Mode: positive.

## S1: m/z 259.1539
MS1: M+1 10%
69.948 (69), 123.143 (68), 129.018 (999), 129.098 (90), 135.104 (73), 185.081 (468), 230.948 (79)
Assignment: Tentative composition C13H23O5+. Estimated probability 0.81. Eluted at 195 s. Collision energy 23.

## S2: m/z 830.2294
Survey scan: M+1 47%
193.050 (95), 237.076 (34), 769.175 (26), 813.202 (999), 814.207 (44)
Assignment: Main product ions: 813.202 C42H37O17+, 193.050 C10H9O4+. [M+NH4]+ of C42H36O17; best candidate, uncertain: O=C1OCCOCCOC(=O)c2ccc(cc2)C(=O)OCCOC(=O)c2ccc(cc2)C(=O)OCCOC(=O)c2ccc(cc2)C(=O)OCCOC(=O)c2ccc1cc2. Estimated probability 0.54. Eluted at 194 s. Collision energy 23.
Possible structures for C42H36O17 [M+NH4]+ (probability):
  0.54 O=C1OCCOCCOC(=O)c2ccc(cc2)C(=O)OCCOC(=O)c2ccc(cc2)C(=O)OCCOC(=O)c2ccc(cc2)C(=O)OCCOC(=O)c2ccc1cc2
  0.46 none of these

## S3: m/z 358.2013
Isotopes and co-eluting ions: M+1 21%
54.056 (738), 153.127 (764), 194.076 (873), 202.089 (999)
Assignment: Tentative composition C21H28NO4+. Eluted at 191 s. Collision energy 23.

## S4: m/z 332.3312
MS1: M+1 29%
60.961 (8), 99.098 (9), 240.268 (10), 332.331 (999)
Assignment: Tentatively Benzyl-dimethyl-tetradecylammonium, CCCCCCCCCCCCCC[N+](C)(C)Cc1ccccc1 or a related isomer (C23H42N, [M]+). Eluted at 196 s. Collision energy 23.

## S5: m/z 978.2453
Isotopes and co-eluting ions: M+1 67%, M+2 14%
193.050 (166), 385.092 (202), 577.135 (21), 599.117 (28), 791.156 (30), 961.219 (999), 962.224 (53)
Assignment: Likely O=C1OCCOC(=O)c2ccc(cc2)C(=O)OCCOC(=O)c2ccc(cc2)C(=O)OCCOC(=O)c2ccc(cc2)C(=O)OCCOC(=O)c2ccc(cc2)C(=O)OCCOC(=O)c2ccc1cc2 (C50H40O20, [M+NH4]+). Estimated probability 0.80. Eluted at 191 s. Collision energy 23.
Possible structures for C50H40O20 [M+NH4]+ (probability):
  0.80 O=C1OCCOC(=O)c2ccc(cc2)C(=O)OCCOC(=O)c2ccc(cc2)C(=O)OCCOC(=O)c2ccc(cc2)C(=O)OCCOC(=O)c2ccc(cc2)C(=O)OCCOC(=O)c2ccc1cc2
  0.20 none of these

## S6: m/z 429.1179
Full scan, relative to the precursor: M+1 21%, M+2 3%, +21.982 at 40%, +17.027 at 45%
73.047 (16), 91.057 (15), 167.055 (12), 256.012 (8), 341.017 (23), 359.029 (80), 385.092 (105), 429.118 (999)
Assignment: Reads as siloxane background ion. Estimated probability 0.95. Eluted at 193 s. Collision energy 23.

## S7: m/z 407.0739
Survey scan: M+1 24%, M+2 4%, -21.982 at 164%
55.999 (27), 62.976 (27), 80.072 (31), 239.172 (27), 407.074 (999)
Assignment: Tentative composition C20H16NaO8+. This ion alone may not settle the call. Eluted at 191 s. Collision energy 23.

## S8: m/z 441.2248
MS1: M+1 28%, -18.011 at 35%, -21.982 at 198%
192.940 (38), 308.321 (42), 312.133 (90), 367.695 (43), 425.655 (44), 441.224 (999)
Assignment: Tentative composition C24H34NaO6+. Eluted at 195 s. Collision energy 23.

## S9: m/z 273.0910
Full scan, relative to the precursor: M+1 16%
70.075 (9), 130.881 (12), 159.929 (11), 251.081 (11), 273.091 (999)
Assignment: Tentative composition C19H13O2+. This scan alone may not settle the call. Eluted at 189 s. Collision energy 23.

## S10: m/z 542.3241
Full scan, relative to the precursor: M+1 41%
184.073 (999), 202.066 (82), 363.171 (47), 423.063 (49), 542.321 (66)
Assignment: Tentatively the lipid LPC 20:5 (C28H48NO7P, [M+H]+). Estimated probability 0.51. Eluted at 195 s. Collision energy 23.

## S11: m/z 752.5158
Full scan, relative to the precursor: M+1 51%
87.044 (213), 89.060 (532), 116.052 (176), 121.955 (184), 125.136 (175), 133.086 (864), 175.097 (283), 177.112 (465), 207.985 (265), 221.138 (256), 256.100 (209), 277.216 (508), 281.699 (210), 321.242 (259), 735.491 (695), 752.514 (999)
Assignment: Tentatively CC(C)(C)CC(C)(C)c1ccc(OCCOCCOCCOCCOCCOCCOCCOCCOCCOCCOCCOCCO)cc1 or a related isomer (C38H70O13, [M+NH4]+). Estimated probability 0.50. Eluted at 193 s. Collision energy 23.
Possible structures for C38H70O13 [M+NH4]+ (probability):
  0.43 CC(C)(C)CC(C)(C)c1ccc(OCCOCCOCCOCCOCCOCCOCCOCCOCCOCCOCCOCCO)cc1
  0.32 CCCCCCCCc1ccc(OCCOCCOCCOCCOCCOCCOCCOCCOCCOCCOCCOCCO)cc1
  0.25 none of these

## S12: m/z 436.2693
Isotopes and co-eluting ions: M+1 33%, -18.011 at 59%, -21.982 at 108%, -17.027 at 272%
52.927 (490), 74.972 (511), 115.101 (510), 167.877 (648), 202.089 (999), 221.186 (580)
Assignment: Tentative composition C24H38NO6+. This ion alone may not settle the call. Some main peaks are unassigned, so the spectrum may be mixed. Eluted at 192 s. Collision energy 23.

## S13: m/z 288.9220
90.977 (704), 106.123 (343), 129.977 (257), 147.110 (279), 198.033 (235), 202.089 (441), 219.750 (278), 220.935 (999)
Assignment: Reads as inorganic or metal-containing ion. This scan alone may not settle the call. Estimated probability 0.78. Eluted at 190 s. Collision energy 23.

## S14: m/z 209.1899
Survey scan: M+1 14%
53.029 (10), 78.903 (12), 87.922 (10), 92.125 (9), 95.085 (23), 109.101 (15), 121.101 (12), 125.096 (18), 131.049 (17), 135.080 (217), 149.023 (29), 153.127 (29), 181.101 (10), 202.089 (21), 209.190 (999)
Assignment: Ion C14H25O+, likely [M+H]+ of C14H24O; structure open. Eluted at 192 s. Collision energy 23.

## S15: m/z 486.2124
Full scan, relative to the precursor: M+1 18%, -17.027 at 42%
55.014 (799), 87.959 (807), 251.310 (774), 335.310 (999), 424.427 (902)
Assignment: Tentative composition C26H32NO8+. This ion alone may not settle the call. Some main peaks are unassigned, so the spectrum may be mixed. Eluted at 196 s. Collision energy 23.

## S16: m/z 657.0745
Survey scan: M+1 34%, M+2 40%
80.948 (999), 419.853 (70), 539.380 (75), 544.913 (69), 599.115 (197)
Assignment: Reads as inorganic or metal-containing ion. Estimated probability 0.65. Eluted at 195 s. Collision energy 23.

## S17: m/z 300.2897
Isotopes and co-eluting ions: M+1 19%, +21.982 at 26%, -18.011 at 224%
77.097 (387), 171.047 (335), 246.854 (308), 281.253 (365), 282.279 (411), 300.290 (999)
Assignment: Ion C18H38NO2+, likely [M+H]+ of C18H37NO2; structure open. Eluted at 196 s. Collision energy 23.

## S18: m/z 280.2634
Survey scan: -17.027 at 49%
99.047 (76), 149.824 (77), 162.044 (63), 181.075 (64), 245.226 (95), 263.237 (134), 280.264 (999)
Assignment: Main product ions: 263.237 C18H31O+, 245.226 C18H29+. The ion is C18H34NO+. Eluted at 192 s. Collision energy 23.

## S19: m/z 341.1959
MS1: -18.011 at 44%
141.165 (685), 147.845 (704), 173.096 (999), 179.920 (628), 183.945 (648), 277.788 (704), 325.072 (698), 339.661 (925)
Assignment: Tentative composition C18H29O6+. This ion alone may not settle the call. Some main peaks are unassigned, so the spectrum may be mixed. Eluted at 194 s. Collision energy 23.

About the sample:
Sample origin: Homo sapiens
Acquired on: Thermo Orbitrap Exploris 240
Preparation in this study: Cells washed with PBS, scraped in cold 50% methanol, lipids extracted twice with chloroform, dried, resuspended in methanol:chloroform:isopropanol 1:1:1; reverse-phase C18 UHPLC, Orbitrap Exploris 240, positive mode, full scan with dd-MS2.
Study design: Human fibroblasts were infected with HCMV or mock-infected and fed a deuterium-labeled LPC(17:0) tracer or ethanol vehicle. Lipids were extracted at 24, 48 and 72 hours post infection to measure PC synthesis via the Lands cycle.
Strain: HFF-hTERT fibroblasts
Material: cultured fibroblast cells
Time: 24 hours post infection
Treatment: mock infection
Title: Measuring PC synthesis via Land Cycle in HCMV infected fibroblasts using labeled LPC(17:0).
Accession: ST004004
